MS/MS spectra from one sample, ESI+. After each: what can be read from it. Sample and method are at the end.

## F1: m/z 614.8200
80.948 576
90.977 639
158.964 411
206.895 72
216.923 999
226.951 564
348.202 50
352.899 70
Reads as inorganic or metal-containing ion. Observed at 8.2 min.

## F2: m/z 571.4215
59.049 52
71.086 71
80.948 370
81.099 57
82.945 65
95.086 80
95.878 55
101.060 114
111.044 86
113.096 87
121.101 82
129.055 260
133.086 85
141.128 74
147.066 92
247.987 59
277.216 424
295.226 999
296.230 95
By mass alone: 141.128 C9H17O+, 133.086 C6H13O3+, 121.101 C9H13+, 95.086 C7H11+, 71.086 C5H11+, 59.049 C3H7O+. No confident formula. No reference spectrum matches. Observed at 5.4 min.

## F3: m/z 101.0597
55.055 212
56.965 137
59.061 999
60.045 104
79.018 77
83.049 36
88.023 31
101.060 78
The ion is C5H9O2+. Possibly formed in the source. Much of the strong signal is not assigned to this ion. Observed at 4.2 min.

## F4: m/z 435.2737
57.070 75 C4H9+
67.055 124 C5H7+
71.086 278 C5H11+
80.948 359
81.070 217 C6H9+
83.086 76 C6H11+
85.101 89 C6H13+
93.070 260 C7H9+
95.086 156 C7H11+
99.081 294 C6H11O+
105.034 272 C7H5O+
107.086 97 C8H11+
113.096 111 C7H13O+
121.102 266 C9H13+
133.101 80 C10H13+
135.117 101 C10H15+
139.112 105 C9H15O+
141.127 146 C9H17O+
147.117 95 C11H15+
151.112 69 C10H15O+
163.112 115 C11H15O+
165.128 144 C11H17O+
179.144 73
185.119 95
193.123 86 C12H17O2+
256.925 72
277.215 546
295.226 999 C18H31O3+
Tentative composition C25H39O6+. Observed at 4.5 min.

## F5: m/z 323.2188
57.070 24 C4H9+
68.956 9
71.086 10 C5H11+
80.948 113
89.060 14
98.984 107
107.070 12 C4H11O3+
151.097 15 C6H15O4+
173.929 13
199.219 12
306.295 11
323.219 999 C17H32NaO4+ (precursor)
C17H32NaO4+; most likely C17H32O4 as [M+Na]+. No structure assigned. Another ion of the same compound would help confirm this. Observed at 4.8 min.

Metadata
Source given for the study: environmental samples
MS platform: Q Exactive
Preparation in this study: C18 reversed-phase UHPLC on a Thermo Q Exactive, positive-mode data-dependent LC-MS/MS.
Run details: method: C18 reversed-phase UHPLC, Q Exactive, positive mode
Data set: EMP 500 Metabolomics
Accession: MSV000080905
